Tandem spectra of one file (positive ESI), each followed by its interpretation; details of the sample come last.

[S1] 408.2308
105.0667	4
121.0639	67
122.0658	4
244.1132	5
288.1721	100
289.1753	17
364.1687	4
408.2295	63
Tentative formulas, best first: C21H34N3O3S+, score 0.14. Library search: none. Retention time: 293 s.

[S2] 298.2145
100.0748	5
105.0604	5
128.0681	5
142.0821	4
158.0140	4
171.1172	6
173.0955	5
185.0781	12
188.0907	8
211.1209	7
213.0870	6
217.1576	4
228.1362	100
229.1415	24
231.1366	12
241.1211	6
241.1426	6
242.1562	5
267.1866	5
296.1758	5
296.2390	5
Low-mass fragments fit 171.1172 C13H15+. Tentative formulas, best first: C20H28NO+, score 0.33. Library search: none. Retention time: 255 s.

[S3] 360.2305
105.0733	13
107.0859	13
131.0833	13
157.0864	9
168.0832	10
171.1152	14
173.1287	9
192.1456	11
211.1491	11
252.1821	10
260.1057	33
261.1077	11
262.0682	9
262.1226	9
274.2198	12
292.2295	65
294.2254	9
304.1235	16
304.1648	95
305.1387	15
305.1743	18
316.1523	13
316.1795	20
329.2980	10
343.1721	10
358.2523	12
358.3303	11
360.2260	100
Low-mass fragments fit 107.0859 C8H11+. No confident formula. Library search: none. Retention time: 287 s.

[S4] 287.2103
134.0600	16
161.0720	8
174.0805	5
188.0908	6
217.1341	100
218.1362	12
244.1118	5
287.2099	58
Tentative formulas, best first: C18H27N2O+, score 0.56. If right, neutral C18H26N2O, [M+H]+. Under C18H27N2O+: peaks explained: 217.1341 C13H17N2O+, 161.0720 C9H9N2O+, 134.0600 C8H8NO+. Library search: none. Retention time: 247 s.

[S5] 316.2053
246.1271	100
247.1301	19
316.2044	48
Tentative formulas, best first: C23H26N+, score 0.72. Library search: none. Retention time: 291 s.

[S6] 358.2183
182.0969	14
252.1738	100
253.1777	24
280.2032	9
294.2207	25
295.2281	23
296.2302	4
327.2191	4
Tentative formulas, best first: C18H32NO6+, score 0.12. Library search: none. Retention time: 250 s.

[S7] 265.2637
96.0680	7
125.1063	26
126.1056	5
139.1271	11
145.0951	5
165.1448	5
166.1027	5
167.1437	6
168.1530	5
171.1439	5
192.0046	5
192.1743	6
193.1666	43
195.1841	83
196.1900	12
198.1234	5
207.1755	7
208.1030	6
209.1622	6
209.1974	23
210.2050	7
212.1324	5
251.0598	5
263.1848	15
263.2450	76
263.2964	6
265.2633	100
Tentative composition C17H33N2+. Retention time: 278 s.

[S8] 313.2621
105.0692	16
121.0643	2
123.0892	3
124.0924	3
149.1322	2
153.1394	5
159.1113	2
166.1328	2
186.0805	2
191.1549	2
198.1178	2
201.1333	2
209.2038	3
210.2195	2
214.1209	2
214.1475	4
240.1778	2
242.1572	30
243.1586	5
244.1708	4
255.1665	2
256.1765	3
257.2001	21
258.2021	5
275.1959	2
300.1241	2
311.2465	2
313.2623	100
Mass differences fit C4H8 to 257.2001. Low-mass fragments fit 153.1394 C9H17N2+. No confident formula. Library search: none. Retention time: 285 s.

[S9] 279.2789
124.1009	2
153.1374	26	C9H17N2+
154.1400	2
166.1473	2
180.1622	2
209.1998	38	C13H25N2+ (C5H10 lost)
210.2056	6
212.1432	5
219.0587	3
223.2166	17	C14H27N2+ (C4H8 lost)
224.1443	7
224.2204	3
226.1572	3
279.2781	100	C18H35N2+ (precursor)
Tentative composition C18H35N2+. Confidence 0.81. Retention time: 284 s.
Chance of each structure: 1-butyl-2-hexyl-3-pentylimidazol-3-ium, CCCCCCc1n(CCCC)cc[n+]1CCCCC as [M]+: 0.18 | 2,4,5-tripentyl-1H-imidazole, CCCCCc1nc(CCCCC)c(CCCCC)[nH]1 as [M+H]+: 0.03 | other: 0.79

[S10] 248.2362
111.0912	19
163.1293	10
176.1400	7
178.1584	100	C12H20N+ (C5H10 lost)
179.1576	16
181.1677	51
248.2349	78	C17H30N+ (precursor)
Tentative composition C17H30N+. Confidence 0.55. Retention time: 263 s.

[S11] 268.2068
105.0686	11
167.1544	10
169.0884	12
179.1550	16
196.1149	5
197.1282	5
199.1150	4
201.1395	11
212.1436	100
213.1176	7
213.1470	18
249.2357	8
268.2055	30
Mass differences fit C4H8 to 212.1436. Tentative formulas, best first: C19H26N+, score 0.26. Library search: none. Retention time: 257 s.

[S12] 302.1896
232.1113	100	C17H14N+ (C5H10 lost)
233.1162	16
302.1888	62	C22H24N+ (precursor)
Tentative composition C22H24N+. This scan alone may not settle the call. Confidence 0.76. Retention time: 286 s.

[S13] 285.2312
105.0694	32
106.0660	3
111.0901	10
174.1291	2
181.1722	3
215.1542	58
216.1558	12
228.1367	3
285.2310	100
Tentative formulas, best first: C19H29N2+, score 0.66. If right, neutral C19H28N2, [M+H]+. Under C19H29N2+: peaks explained: 215.1542 C14H19N2+, 174.1291 C12H16N+, 111.0901 C6H11N2+, 106.0660 C7H8N+, 105.0694 C8H9+. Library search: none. Retention time: 262 s.

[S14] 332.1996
260.1828	6
262.1207	88	C18H16NO+ (C5H10 lost)
263.1260	16
330.2643	8
332.2011	100	C23H26NO+ (precursor)
Tentative composition C23H26NO+. Confidence 0.59. Retention time: 271 s.
Chance of each structure for C23H25NO [M+H]+: Murrayazoline, Cc1cc2c3ccccc3n3c2c2c1OC1(C)CCC(C2C1)C3(C)C: 0.44 | Isomurrayazoline, Cc1ccc2c(c1)c1ccc3c4c1n2C(C)(C)C1CCC(C)(CC41)O3: 0.03 | other: 0.53

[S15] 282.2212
169.0868	9
212.1424	100	C15H18N+ (C5H10 lost)
213.1482	14
282.2218	27	C20H28N+ (precursor)
Tentative composition C20H28N+. Confidence 0.59. Retention time: 273 s.

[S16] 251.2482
111.0914	18	C6H11N2+
181.1694	78	C11H21N2+ (C5H10 lost)
182.1743	11
251.2473	100	C16H31N2+ (precursor)
C16H31N2+; most likely C16H30N2 as [M+H]+. No structure assigned. Confidence 0.73. Retention time: 262 s.

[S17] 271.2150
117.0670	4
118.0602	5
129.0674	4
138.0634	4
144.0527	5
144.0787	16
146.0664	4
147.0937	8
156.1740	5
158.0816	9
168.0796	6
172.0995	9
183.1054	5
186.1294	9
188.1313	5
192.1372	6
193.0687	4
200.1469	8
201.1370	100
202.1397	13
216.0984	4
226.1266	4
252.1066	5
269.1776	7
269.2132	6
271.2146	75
Low-mass fragments fit 156.1740 C10H22N+. Tentative formulas, best first: C18H27N2+, score 0.24. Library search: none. Retention time: 275 s.

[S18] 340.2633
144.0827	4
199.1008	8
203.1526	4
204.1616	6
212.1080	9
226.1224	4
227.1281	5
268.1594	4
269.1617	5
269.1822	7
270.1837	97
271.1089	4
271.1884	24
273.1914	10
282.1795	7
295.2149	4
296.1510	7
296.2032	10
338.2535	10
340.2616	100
Tentative formulas, best first: C23H34NO+, score 0.47. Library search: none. Retention time: 291 s.

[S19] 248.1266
96.0856	14
120.0443	100	C7H6NO+
121.0451	14
122.0310	4
128.0608	6
142.0352	4
144.0867	5
150.0570	4
160.0587	4
161.0959	5	C11H13O+ (C3H5NO2 lost)
166.1588	37
171.0807	8	C12H11O+ (C2H7NO2 lost)
173.0608	8	C11H9O2+ (C3H9NO lost)
174.0714	4
177.1214	4
178.1620	27
179.1576	11
188.1076	99	C12H14NO+ (C2H4O2 lost)
189.1073	22
192.1708	8
193.1684	5
202.0848	4	C12H12NO2+ (C2H6O lost)
206.1835	6
248.1283	9	C14H18NO3+ (precursor)
Tentative composition C14H18NO3+. Confidence 0.66. Retention time: 287 s.

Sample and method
Source given for the study: animalia
Instrument: maXis
Preparation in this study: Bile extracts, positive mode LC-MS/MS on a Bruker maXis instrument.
Method: positive mode LC-MS/MS, maXis
Material: bile
Title: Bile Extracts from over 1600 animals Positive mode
Keywords: Bile Acids, Animals, Bile Salts
Accession: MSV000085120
